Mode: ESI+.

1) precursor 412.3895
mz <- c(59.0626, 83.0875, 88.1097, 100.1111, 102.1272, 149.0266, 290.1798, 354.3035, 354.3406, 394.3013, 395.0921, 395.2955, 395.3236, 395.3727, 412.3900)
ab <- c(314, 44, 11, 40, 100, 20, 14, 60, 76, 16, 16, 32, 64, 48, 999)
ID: By mass alone: 102.1272 C6H16N+, 100.1111 C6H14N+. Retention 108 s.

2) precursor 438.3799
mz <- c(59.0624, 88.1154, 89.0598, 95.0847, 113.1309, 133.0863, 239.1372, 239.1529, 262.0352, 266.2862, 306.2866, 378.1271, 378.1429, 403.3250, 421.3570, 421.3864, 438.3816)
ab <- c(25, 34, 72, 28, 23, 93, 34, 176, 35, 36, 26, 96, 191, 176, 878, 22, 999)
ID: Composition C23H52NO6+; not identified further. This scan alone may not settle the call. Retention 108 s.

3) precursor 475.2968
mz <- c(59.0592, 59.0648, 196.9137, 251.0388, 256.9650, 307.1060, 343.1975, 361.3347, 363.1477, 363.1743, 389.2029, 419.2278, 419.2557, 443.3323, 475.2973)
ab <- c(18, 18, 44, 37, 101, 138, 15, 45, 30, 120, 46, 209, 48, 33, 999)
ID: Tentative composition C28H44O4P+. Retention 109 s.

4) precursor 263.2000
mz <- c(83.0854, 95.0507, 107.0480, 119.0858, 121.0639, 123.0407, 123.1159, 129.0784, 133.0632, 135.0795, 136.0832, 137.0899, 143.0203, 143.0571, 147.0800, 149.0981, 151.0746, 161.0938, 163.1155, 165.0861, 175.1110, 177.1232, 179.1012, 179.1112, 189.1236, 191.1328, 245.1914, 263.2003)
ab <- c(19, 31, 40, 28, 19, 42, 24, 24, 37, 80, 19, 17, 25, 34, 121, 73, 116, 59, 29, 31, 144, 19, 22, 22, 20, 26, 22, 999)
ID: C17H27O2+; most likely C17H26O2 as [M+H]+. No structure assigned. This scan alone may not settle the call. Retention 111 s.
Peak assignments: 263.2003 C17H27O2+ precursor; 175.1110 C12H15O+ (loss of C5H12O); 151.0746 C9H11O2+ (loss of C8H16); 147.0800 C10H11O+ (loss of C7H16O); 135.0795 C9H11O+ (loss of C8H16O); 123.1159 C9H15+ (loss of C8H12O2); 121.0639 C8H9O+ (loss of C9H18O); 119.0858 C9H11+ (loss of C8H16O2); 107.0480 C7H7O+ (loss of C10H20O); 83.0854 C6H11+ (loss of C11H16O2)

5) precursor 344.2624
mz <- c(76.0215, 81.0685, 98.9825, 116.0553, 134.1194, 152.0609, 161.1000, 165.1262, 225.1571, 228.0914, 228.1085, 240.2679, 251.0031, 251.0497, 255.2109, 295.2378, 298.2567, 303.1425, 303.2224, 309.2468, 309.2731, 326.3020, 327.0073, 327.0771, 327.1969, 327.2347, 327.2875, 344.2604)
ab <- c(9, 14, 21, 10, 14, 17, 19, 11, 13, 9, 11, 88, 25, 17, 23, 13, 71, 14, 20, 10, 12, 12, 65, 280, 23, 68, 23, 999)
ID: C19H38NO2S+; most likely C19H37NO2S as [M+H]+. No structure assigned. Retention 111 s.

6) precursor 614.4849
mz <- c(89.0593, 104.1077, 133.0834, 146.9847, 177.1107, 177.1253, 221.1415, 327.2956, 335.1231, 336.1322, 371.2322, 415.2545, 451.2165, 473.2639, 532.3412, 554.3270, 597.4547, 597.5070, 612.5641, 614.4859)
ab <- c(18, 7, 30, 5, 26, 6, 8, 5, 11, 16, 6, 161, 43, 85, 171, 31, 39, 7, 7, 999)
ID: Tentative composition C31H68NO10+. This scan alone may not settle the call. Retention 112 s.

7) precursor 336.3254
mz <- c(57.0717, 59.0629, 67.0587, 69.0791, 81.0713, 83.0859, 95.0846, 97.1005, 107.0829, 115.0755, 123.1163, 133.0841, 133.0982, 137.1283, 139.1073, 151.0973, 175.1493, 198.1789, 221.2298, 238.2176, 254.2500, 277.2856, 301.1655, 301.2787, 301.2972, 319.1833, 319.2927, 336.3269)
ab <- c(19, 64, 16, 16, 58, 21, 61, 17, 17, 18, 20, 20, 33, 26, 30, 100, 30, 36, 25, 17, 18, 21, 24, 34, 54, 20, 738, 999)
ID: Composition C22H42NO+; not identified further. This scan alone may not settle the call. Retention 114 s.

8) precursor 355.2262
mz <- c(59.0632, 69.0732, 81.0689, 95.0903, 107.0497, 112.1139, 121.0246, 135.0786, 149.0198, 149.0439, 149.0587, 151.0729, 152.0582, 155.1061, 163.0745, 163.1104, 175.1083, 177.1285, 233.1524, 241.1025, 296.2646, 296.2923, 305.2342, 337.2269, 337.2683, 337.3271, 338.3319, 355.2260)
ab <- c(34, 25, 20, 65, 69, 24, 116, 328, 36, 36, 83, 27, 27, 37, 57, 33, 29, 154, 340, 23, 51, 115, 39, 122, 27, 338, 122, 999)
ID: Tentative composition C23H31O3+. Retention 114 s.

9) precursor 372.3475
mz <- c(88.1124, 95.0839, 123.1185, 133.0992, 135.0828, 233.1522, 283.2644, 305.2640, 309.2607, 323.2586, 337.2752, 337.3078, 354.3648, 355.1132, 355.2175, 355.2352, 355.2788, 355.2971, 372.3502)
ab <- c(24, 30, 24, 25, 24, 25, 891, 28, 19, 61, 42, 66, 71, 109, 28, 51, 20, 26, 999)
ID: Ranked ion formulas (unconfirmed): C22H46NO3+ 0.44. Retention 114 s.

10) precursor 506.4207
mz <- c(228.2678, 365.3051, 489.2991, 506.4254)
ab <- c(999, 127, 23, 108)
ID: Tentative composition C31H56NO4+. Retention 114 s.
Peak assignments: 506.4254 C31H56NO4+ precursor; 365.3051 C23H41O3+ (loss of C8H15NO); 228.2678 C15H34N+

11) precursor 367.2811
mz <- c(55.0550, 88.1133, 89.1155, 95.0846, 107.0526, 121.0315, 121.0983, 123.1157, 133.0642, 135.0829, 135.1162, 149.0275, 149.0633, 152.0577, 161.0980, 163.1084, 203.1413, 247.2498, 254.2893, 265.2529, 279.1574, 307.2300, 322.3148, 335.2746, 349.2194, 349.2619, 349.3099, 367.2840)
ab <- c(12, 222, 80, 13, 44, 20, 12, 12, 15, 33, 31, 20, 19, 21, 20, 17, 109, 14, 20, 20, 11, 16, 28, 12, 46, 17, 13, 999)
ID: By mass alone: 135.1162 C10H15+, 95.0846 C7H11+, 55.0550 C4H7+. Retention 116 s.

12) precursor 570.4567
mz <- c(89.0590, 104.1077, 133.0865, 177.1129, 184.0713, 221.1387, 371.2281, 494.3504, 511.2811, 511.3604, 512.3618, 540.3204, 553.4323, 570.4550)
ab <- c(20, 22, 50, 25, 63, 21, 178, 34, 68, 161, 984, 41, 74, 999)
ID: C29H64NO9+; most likely C29H60O9 as [M+NH4]+. No structure assigned. Retention 117 s.

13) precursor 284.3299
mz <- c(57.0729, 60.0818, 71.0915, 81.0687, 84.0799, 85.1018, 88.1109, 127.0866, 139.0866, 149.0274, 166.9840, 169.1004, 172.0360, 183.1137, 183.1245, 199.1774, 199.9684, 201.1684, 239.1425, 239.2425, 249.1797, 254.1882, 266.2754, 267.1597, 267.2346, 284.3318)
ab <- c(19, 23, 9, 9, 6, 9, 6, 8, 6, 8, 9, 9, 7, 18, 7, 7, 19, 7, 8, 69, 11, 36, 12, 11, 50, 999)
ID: By mass alone: 88.1109 C5H14N+, 85.1018 C6H13+, 84.0799 C5H10N+. Retention 128 s.

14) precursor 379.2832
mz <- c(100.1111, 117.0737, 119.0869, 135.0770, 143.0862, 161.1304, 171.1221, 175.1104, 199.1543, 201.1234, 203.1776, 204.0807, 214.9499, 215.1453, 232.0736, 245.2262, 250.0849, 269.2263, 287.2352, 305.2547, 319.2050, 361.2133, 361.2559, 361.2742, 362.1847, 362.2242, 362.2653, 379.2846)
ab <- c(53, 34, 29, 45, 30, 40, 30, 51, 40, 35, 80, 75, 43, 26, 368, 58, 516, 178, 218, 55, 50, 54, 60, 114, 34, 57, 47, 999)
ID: Composition C23H39O4+; not identified further. This scan alone may not settle the call. Retention 129 s.

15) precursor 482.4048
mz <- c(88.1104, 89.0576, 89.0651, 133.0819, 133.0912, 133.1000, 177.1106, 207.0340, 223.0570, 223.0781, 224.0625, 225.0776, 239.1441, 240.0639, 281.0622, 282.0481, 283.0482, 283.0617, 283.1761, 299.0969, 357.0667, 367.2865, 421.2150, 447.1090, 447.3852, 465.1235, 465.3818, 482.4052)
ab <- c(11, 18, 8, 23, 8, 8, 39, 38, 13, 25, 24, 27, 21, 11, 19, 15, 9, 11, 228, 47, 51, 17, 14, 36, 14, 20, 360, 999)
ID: Composition C25H56NO7+; not identified further. This scan alone may not settle the call. Retention 130 s.

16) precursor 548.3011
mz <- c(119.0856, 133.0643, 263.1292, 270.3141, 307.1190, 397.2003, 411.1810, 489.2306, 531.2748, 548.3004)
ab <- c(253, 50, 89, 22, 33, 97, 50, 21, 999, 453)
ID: C33H42NO6+; most likely C33H38O6 as [M+NH4]+. No structure assigned. Retention 130 s.
Peak assignments: 548.3004 C33H42NO6+ precursor; 531.2748 C33H39O6+ (loss of NH3); 411.1810 C24H27O6+ (loss of C9H15N); 397.2003 C24H29O5+ (loss of C9H13NO); 133.0643 C9H9O+; 119.0856 C9H11+

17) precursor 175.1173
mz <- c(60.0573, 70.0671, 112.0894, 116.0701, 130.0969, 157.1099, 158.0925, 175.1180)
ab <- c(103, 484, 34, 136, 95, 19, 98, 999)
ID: By mass alone: 130.0969 C5H12N3O+, 116.0701 C5H10NO2+. Retention 133 s.

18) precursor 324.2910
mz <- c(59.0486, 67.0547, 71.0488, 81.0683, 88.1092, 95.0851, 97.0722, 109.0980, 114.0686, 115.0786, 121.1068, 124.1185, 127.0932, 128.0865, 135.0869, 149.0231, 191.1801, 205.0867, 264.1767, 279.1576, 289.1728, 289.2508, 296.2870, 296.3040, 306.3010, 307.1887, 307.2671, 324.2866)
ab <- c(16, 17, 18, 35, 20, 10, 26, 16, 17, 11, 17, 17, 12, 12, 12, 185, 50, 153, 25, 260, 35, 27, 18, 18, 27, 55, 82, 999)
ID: By mass alone: 67.0547 C5H7+, 59.0486 C3H7O+. Retention 134 s.

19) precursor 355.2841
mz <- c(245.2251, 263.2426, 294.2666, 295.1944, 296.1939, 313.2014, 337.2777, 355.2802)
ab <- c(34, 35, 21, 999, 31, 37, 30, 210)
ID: Tentative composition C21H39O4+. This scan alone may not settle the call. Much of the strong signal is not assigned to this ion. Retention 134 s.

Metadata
Organism or sample type: Mus musculus
Sample metadata: strain: C57BL/6; material: sciatic nerve; time: 24 weeks of age; treatment: high-fat diet, diet reversed to control
Project: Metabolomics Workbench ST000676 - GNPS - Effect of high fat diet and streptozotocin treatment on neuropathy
